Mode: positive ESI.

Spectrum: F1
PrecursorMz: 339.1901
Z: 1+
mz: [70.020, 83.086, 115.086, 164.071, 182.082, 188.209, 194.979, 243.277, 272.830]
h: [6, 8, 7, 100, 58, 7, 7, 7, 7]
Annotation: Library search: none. Formula candidates: C17H27N2O5+, score 0.77. The first would be C17H26N2O5 as [M+H]+. Assuming C17H27N2O5+: peaks explained: 182.082 C9H12NO3+, 164.071 C9H10NO2+, 115.086 C5H11N2O+, 83.086 C6H11+. Elutes at 4.0 min.

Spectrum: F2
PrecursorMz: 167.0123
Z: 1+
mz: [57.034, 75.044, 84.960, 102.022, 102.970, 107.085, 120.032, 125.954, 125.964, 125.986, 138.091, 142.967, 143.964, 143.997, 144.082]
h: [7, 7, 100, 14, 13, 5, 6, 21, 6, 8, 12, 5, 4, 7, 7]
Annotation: Probably not a sample metabolite as such: calcium adduct ion, CaC5H7N2O2+. Confidence 0.60. Elutes at 3.8 min.

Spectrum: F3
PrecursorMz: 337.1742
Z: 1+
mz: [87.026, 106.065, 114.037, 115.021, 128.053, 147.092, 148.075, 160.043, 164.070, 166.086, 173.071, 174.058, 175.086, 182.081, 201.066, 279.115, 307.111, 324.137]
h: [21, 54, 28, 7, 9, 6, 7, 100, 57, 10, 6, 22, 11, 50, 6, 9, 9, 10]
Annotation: C17H25N2O5+; most likely C17H24N2O5 as [M+H]+. No structure assigned. This scan alone may not settle the call. Confidence 0.76. Elutes at 3.7 min.
Peak assignments: 106.065 = C7H8N+; 147.092 = C9H11N2+; 148.075 = C9H10NO+; 164.070 = C9H10NO2+; 166.086 = C9H12NO2+; 173.071 = C10H9N2O+; 175.086 = C10H11N2O+; 182.081 = C9H12NO3+

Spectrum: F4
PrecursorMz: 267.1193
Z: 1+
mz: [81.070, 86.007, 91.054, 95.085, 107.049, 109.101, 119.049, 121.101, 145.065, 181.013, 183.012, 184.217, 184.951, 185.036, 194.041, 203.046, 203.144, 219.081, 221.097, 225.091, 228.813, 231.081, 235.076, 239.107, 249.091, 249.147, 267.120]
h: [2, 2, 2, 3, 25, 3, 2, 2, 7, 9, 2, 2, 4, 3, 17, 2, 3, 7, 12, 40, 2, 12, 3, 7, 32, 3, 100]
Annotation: Tentative composition C12H20NaO5+. This ion alone may not settle the call. Elutes at 3.9 min.

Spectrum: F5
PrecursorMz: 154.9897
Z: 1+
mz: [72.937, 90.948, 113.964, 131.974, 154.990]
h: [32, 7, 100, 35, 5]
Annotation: Likely inorganic or metal-containing ion. Confidence 0.80. Elutes at 4.0 min.

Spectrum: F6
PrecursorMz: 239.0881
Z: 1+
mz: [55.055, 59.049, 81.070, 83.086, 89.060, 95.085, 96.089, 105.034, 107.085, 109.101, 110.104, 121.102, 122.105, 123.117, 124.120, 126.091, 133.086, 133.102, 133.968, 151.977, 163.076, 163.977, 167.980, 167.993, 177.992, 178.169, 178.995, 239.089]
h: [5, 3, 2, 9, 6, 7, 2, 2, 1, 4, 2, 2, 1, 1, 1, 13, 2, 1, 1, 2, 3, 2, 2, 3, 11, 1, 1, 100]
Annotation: Tentative composition C10H16NaO5+. This ion alone may not settle the call. Confidence 0.74. Elutes at 3.8 min.
Peak assignments: 55.055 = C4H7+; 59.049 = C3H7O+; 81.070 = C6H9+; 83.086 = C6H11+; 89.060 = C4H9O2+; 95.085 = C7H11+; 105.034 = C7H5O+; 107.085 = C8H11+; 109.101 = C8H13+; 121.102 = C9H13+; 133.086 = C6H13O3+; 163.076 = C10H11O2+ loss of H5NaO3; 239.089 = C10H16NaO5+ precursor

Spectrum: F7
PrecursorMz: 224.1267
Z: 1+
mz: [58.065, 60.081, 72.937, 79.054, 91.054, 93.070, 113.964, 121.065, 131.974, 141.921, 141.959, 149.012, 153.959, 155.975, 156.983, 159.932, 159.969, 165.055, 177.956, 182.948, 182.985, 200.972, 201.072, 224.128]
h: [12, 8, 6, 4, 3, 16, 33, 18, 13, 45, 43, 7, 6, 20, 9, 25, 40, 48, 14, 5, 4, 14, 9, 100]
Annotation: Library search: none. Formula: undetermined. Losses from the precursor: C3H9N to 165.055. By mass alone: 121.065 C8H9O+, 93.070 C7H9+, 91.054 C7H7+, 79.054 C6H7+, 60.081 C3H10N+, 58.065 C3H8N+. Elutes at 3.7 min.

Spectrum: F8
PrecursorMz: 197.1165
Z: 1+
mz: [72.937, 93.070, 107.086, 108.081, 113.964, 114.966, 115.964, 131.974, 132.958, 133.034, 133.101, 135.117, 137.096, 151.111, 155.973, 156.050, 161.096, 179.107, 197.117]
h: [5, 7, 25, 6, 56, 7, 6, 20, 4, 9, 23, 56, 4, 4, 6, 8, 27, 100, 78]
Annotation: [M+H]+ of C11H16O3; best candidate, uncertain: Loliolide, CC1(C)CC(O)CC2(C)OC(=O)C=C12. Confidence 0.58. Elutes at 3.7 min.
Peak assignments: 93.070 = C7H9+; 107.086 = C8H11+ loss of C3H6O3; 133.101 = C10H13+ loss of CH2O2 + H2O; 135.117 = C10H15+ loss of CH2O3; 137.096 = C9H13O+ loss of C2H4O2; 151.111 = C10H15O+ loss of CH2O2; 161.096 = C11H13O+ loss of 2 H2O; 179.107 = C11H15O2+ loss of H2O; 197.117 = C11H17O3+ precursor
Structure candidates for C11H16O3 [M+H]+, most likely first: Loliolide, CC1(C)CC(O)CC2(C)OC(=O)C=C12, p=0.58; 9-ethyl-9-hydroxy-4-oxatricyclo[5.2.1.02,6]decan-3-one, CCC1(O)CC2CC1C1C(=O)OCC21, p=0.06; 9-ethyl-8-hydroxy-4-oxatricyclo[5.2.1.02,6]decan-3-one, CCC1C(O)C2CC1C1C(=O)OCC21, p=0.05; 8-ethyl-9-hydroxy-4-oxatricyclo[5.2.1.02,6]decan-3-one, CCC1C(O)C2CC1C1COC(=O)C21, p=0.05; 8-hydroxy-5,5-dimethyl-4-oxatricyclo[5.2.1.02,6]decan-3-one, CC1(C)OC(=O)C2C3CC(O)C(C3)C21, p=0.05; not listed, p=0.21

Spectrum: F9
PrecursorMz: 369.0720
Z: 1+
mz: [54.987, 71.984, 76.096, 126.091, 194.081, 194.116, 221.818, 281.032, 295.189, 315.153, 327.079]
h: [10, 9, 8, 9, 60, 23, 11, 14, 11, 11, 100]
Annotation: The ion is C18H18KO6+. This ion alone may not settle the call. Elutes at 3.9 min.

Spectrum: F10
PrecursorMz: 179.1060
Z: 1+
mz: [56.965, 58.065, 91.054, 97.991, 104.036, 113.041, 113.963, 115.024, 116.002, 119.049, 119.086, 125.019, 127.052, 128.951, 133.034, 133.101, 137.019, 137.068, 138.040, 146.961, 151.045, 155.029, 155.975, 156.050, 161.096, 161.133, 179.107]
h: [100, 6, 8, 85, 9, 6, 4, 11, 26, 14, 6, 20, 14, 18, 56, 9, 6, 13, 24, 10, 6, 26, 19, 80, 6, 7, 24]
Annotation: C11H15O2+; most likely C11H14O2 as [M+H]+. No structure assigned. Much of the strong signal is not assigned to this ion. Elutes at 4.0 min.

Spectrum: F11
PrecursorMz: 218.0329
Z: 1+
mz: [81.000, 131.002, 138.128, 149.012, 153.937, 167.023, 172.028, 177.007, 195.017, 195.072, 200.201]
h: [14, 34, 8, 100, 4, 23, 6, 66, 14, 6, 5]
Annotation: Likely metal adduct ion. Confidence 0.84. Elutes at 3.8 min.

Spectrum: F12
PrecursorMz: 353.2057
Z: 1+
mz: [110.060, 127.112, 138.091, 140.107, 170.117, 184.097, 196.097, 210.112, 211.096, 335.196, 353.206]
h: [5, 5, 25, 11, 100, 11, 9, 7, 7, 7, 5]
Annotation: Tentative composition C18H29N2O5+. This scan alone may not settle the call. Confidence 0.78. Elutes at 3.9 min.
Peak assignments: 110.060 = C6H8NO+; 127.112 = C8H15O+; 138.091 = C8H12NO+; 140.107 = C8H14NO+; 170.117 = C9H16NO2+; 184.097 = C9H14NO3+; 196.097 = C10H14NO3+; 210.112 = C11H16NO3+; 211.096 = C11H15O4+; 335.196 = C18H27N2O4+ loss of H2O; 353.206 = C18H29N2O5+ precursor

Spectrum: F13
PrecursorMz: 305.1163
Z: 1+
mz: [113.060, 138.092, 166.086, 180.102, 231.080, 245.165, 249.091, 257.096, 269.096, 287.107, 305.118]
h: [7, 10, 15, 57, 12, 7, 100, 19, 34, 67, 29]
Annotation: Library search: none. Formula: undetermined. Losses from the precursor: H2O to 287.107, 2 H2O to 269.096. By mass alone: 138.092 C8H12NO+, 113.060 C6H9O2+. Elutes at 4.0 min.

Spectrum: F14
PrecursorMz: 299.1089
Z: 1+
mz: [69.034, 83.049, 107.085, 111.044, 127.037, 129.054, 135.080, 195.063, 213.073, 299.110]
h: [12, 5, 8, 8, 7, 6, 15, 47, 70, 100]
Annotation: [M+Na]+ of C12H20O7, probably 3R-[3R-(3R-Hydroxybutyryloxy)-butyryloxy)buteric acid, CC(O)CC(=O)OC(C)CC(=O)OC(C)CC(=O)O. Confidence 0.71. Elutes at 3.8 min.
Peak assignments: 69.034 = C4H5O+; 83.049 = C5H7O+; 107.085 = C8H11+; 111.044 = C6H7O2+; 127.037 = C4H8NaO3+; 129.054 = C6H9O3+; 135.080 = C9H11O+; 195.063 = C8H12NaO4+; 213.073 = C8H14NaO5+ loss of C4H6O2; 299.110 = C12H20NaO7+ precursor
Structure candidates for C12H20O7 [M+Na]+, most likely first: 3R-[3R-(3R-Hydroxybutyryloxy)-butyryloxy)buteric acid, CC(O)CC(=O)OC(C)CC(=O)OC(C)CC(=O)O, p=0.71; not listed, p=0.29

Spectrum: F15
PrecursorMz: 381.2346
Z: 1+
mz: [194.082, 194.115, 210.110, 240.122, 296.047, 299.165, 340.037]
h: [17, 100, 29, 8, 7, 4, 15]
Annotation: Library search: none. Formula candidates: C18H34N2NaO5+, score 0.09. Elutes at 3.9 min.

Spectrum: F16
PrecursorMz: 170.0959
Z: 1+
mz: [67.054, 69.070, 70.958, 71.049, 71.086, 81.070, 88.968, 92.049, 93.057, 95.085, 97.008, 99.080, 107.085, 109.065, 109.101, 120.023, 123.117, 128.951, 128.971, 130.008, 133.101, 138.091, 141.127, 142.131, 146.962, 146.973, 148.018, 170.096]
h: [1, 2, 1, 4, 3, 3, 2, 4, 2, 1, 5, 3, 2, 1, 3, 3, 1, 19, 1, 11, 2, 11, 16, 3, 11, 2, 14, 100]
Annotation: Tentative composition C12H12N+. Elutes at 4.0 min.

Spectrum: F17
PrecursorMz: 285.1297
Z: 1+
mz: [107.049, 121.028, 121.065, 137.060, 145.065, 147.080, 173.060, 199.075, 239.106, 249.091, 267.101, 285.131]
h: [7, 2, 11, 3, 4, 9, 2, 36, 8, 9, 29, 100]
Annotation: Probably not a sample metabolite as such: calcium adduct ion, CaC12H25N2OS+. Confidence 0.51. Elutes at 3.7 min.

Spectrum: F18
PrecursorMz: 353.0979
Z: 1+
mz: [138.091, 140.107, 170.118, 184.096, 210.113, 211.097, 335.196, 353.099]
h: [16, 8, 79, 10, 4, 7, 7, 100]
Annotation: Tentative composition C18H18NaO6+. This scan alone may not settle the call. Much of the strong signal is not assigned to this ion. Elutes at 3.9 min.

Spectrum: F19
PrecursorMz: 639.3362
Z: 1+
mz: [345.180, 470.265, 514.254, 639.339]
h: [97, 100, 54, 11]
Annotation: C34H47N4O8+; most likely C34H46N4O8 as [M+H]+. No structure assigned. Class: Tetrapyrroles and derivatives. Confidence 0.85. Elutes at 3.9 min.
Peak assignments: 345.180 = C19H25N2O4+; 470.265 = C26H36N3O5+; 514.254 = C27H36N3O7+; 639.339 = C34H47N4O8+ precursor

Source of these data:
Sample origin: Pan troglodytes
MS platform: Q Exactive
Sample: extract: 50% methanol; method: LC-MS/MS, Q Exactive, DDA; material: feces
Project: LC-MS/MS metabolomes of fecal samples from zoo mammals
Tags: Feces
Repository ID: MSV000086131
